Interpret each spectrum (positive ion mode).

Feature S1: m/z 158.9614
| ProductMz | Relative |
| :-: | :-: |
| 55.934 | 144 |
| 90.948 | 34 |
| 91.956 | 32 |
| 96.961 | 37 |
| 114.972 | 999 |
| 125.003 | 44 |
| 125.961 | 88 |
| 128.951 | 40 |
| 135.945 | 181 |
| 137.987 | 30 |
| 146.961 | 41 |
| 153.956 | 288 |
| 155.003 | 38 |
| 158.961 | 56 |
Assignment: Reads as inorganic or metal-containing ion. Retention time: 1.3 min.

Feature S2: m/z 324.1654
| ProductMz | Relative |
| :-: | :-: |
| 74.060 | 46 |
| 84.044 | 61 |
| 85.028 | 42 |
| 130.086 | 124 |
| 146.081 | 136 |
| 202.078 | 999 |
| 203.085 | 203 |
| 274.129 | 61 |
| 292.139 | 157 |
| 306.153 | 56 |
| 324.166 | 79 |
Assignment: Ion formula probably C13H26NO8+. This spectrum alone may not be enough to confirm it. Some main peaks are unassigned, so the spectrum may be mixed. Retention time: 1.3 min.

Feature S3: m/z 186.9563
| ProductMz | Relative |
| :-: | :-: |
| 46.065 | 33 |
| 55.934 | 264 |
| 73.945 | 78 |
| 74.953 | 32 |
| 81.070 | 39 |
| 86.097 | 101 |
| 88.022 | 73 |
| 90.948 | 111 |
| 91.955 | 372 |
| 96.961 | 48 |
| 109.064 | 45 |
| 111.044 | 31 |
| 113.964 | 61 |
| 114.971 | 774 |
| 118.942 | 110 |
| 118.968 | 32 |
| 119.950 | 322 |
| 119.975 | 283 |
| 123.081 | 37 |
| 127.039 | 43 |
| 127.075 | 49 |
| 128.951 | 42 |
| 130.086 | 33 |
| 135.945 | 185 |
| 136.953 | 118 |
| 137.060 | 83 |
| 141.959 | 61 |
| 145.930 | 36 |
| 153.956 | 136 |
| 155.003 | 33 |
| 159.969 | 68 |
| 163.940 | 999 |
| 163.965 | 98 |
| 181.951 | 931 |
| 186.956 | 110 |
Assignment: Reads as inorganic or metal-containing ion. Retention time: 1.3 min.

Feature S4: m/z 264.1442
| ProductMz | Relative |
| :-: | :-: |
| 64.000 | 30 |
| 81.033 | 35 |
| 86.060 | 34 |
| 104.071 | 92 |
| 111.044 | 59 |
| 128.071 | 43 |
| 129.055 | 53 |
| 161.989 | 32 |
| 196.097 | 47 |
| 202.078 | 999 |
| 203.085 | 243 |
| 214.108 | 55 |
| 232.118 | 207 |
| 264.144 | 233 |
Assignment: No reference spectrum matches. Formula: undetermined. Precursor loses CH4O to 232.118. Low-mass fragments fit 129.055 C6H9O3+, 104.071 C4H10NO2+. Retention time: 1.2 min.

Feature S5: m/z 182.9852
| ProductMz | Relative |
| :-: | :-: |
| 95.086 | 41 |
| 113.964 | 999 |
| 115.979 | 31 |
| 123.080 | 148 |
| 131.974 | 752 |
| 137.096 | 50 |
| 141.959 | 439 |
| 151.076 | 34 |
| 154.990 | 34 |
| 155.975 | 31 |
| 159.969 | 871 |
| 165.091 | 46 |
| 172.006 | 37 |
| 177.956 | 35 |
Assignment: Reads as inorganic or metal-containing ion. A better scan would help confirm this. Retention time: 1.2 min.

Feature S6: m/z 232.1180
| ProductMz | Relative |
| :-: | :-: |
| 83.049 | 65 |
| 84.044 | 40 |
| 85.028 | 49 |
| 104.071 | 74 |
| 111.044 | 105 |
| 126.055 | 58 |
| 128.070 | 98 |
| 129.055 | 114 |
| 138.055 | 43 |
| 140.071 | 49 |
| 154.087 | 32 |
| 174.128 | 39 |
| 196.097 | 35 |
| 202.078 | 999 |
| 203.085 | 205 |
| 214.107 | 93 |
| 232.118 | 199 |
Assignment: Ion formula probably C10H18NO5+. Some main peaks are unassigned, so the spectrum may be mixed. Retention time: 1.3 min.

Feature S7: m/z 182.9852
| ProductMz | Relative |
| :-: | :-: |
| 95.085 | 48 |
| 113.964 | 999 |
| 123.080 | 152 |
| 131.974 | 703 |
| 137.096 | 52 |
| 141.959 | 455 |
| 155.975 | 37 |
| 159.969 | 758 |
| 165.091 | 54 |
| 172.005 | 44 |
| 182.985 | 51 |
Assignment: Reads as inorganic or metal-containing ion. A better scan would help confirm this. Retention time: 1.3 min.

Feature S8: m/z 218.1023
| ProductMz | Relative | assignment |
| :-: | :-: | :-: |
| 51.925 | 32 |  |
| 60.044 | 41 | C2H6NO+ |
| 83.049 | 73 | C5H7O+ |
| 84.044 | 168 | C4H6NO+ |
| 86.097 | 35 |  |
| 97.935 | 33 |  |
| 98.060 | 98 | C5H8NO+ |
| 99.044 | 228 | C5H7O2+ |
| 102.091 | 91 | C5H12NO+ |
| 108.045 | 41 | C6H6NO+ |
| 111.044 | 55 | C6H7O2+ |
| 118.050 | 54 | C4H8NO3+ |
| 126.055 | 321 | C6H8NO2+ |
| 129.055 | 33 |  |
| 138.055 | 227 | C7H8NO2+ |
| 140.071 | 90 | C7H10NO2+ |
| 141.055 | 61 | C7H9O3+ |
| 144.066 | 60 | C6H10NO3+ |
| 154.050 | 72 | C7H8NO3+ |
| 156.066 | 41 | C7H10NO3+ |
| 158.081 | 125 | C7H12NO3+ |
| 159.066 | 130 | C7H11O4+ |
| 168.066 | 79 | C8H10NO3+ |
| 172.097 | 39 |  |
| 182.081 | 78 | C9H12NO3+ |
| 183.101 | 34 |  |
| 186.076 | 90 | C8H12NO4+ |
| 200.092 | 117 | C9H14NO4+ |
| 200.128 | 46 |  |
| 202.078 | 999 |  |
| 203.085 | 226 |  |
| 218.103 | 346 | C9H16NO5+ (precursor) |
Assignment: The ion is C9H16NO5+. Retention time: 1.3 min.
Candidates, with the chance of each: 0.13 COC1C(O)C(CO)OC(O)C1NC(C)=O as [M+H-H2O]+; 0.06 Methyl 2-acetamido-2-deoxy-glucopyranoside, COC1OC(CO)C(O)C(O)C1NC(C)=O as [M+H-H2O]+; 0.06 COCC1OC(O)C(NC(C)=O)C(O)C1O as [M+H-H2O]+; 0.05 COC1C(CO)OC(O)C(NC(C)=O)C1O as [M+H-H2O]+; 0.05 COC1C2COC(O2)C(NC(C)=O)C1O as [M+H]+; 0.65 other

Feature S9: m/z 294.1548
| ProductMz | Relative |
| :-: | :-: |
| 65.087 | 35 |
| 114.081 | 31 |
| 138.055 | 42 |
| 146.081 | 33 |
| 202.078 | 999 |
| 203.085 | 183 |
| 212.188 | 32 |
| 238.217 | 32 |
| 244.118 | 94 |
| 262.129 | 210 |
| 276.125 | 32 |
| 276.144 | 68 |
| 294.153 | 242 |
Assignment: Ion formula probably C12H24NO7+. Retention time: 1.3 min.

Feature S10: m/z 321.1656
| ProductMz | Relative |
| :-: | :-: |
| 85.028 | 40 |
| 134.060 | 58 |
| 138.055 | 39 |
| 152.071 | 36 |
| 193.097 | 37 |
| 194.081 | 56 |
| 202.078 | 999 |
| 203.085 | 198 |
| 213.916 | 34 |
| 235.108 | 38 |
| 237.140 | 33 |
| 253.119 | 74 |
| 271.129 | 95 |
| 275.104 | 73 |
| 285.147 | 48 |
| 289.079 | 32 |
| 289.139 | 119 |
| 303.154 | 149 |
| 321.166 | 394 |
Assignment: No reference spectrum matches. Formula: undetermined. Precursor loses H2O to 303.154, CH4O to 289.139. Retention time: 1.2 min.

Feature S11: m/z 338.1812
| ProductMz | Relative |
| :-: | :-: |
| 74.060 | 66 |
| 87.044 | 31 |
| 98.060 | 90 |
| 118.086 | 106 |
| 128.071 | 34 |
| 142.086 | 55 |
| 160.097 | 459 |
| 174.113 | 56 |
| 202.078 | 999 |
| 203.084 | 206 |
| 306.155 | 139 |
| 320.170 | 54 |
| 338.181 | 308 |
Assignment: C14H28NO8+; most likely C14H27NO8 as [M+H]+. No structure assigned. Retention time: 1.3 min.

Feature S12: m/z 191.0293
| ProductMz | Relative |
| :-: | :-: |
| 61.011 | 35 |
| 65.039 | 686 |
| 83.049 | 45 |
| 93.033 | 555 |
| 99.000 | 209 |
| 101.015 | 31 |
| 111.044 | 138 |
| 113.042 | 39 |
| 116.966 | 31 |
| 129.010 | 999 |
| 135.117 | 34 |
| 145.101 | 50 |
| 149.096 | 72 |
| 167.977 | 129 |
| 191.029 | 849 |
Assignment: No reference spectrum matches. Tentative formulas, best first: C7H12O2PS+ (71% of fragment height). Low-mass fragments fit 65.039 C5H5+. Retention time: 1.2 min.

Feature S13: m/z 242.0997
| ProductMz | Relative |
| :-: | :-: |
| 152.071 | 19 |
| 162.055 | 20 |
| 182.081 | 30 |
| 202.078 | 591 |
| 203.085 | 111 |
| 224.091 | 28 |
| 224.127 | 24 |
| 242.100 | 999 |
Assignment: The ion is C9H17NNaO5+. Another ion of the same compound would help confirm this. Retention time: 1.2 min.

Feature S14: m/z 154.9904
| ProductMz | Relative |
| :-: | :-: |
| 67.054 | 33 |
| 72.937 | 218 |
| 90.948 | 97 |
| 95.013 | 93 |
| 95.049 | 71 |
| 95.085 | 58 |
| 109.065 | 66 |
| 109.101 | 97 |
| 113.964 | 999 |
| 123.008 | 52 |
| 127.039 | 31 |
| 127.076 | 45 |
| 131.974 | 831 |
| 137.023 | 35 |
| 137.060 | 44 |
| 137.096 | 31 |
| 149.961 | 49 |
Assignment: Likely iron adduct ion: FeC4H7N2O+. Retention time: 1.3 min.

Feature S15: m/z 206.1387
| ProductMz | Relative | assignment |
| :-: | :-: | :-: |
| 47.039 | 12 |  |
| 69.902 | 12 |  |
| 71.049 | 32 | C4H7O+ |
| 74.060 | 93 | C3H8NO+ |
| 85.065 | 14 |  |
| 88.076 | 44 | C4H10NO+ |
| 97.065 | 86 | C6H9O+ |
| 98.060 | 60 | C5H8NO+ |
| 99.044 | 392 | C5H7O2+ |
| 112.075 | 49 | C6H10NO+ |
| 113.059 | 36 | C6H9O2+ |
| 114.092 | 16 | C6H12NO+ |
| 115.076 | 15 |  |
| 115.099 | 13 |  |
| 116.053 | 44 |  |
| 118.086 | 224 | C5H12NO2+ |
| 128.071 | 19 | C6H10NO2+ |
| 132.102 | 93 | C6H14NO2+ |
| 142.086 | 42 | C7H12NO2+ |
| 143.070 | 23 | C7H11O3+ |
| 146.081 | 16 | C6H12NO3+ |
| 156.066 | 14 |  |
| 174.113 | 100 | C8H16NO3+ |
| 202.078 | 342 |  |
| 203.085 | 66 |  |
| 206.139 | 999 | C9H20NO4+ (precursor) |
Assignment: Ion formula probably C9H20NO4+. Retention time: 1.3 min.

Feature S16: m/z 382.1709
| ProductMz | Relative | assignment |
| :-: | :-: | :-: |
| 98.060 | 56 | C5H8NO+ |
| 126.055 | 226 | C6H8NO2+ |
| 127.039 | 39 |  |
| 138.055 | 796 | C7H8NO2+ |
| 144.066 | 188 | C6H10NO3+ |
| 168.065 | 365 | C8H10NO3+ |
| 170.082 | 35 |  |
| 182.082 | 40 | C9H12NO3+ |
| 186.076 | 424 | C8H12NO4+ |
| 200.092 | 51 | C9H14NO4+ |
| 202.078 | 999 |  |
| 203.085 | 167 |  |
| 204.087 | 786 | C8H14NO5+ |
| 350.145 | 48 | C14H24NO9+ |
| 359.026 | 56 |  |
| 364.109 | 38 |  |
| 382.176 | 47 |  |
Assignment: Ion formula probably C15H28NO10+. Retention time: 1.3 min.
Candidates for C15H27NO10 [M+H]+, with the chance of each: 0.26 alpha-Fucp-(1->3)-GlcpNAcOMe, COC1OC(CO)C(O)C(OC2OC(C)C(O)C(O)C2O)C1NC(C)=O; 0.06 COC1OC(CO)C(OC2OC(C)C(O)C(O)C2O)C(O)C1NC(C)=O; 0.04 COC1OC(COC2OC(C)C(O)C(O)C2O)C(O)C(O)C1NC(C)=O; 0.64 other

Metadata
Listed for the study as a whole: Synechococcus, environmental samples
Instrument: Orbitrap Exploris 480
Preparation in this study: Seawater DOM extracted by PPL SPE, mixed with Synechococcus methanol extract, redissolved in 50% methanol. Hypersil Gold C18 column, water/acetonitrile with 0.1% formic acid gradient, Orbitrap Exploris 480, HESI positive mode, MS2 DDA.
Method: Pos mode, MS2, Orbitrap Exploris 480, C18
Material: marine DOM extract only
Title: DOM Interlab Ring Trial LCMS - Lab 26
Keywords: LCMS, DOM, Algal, Interlab
MassIVE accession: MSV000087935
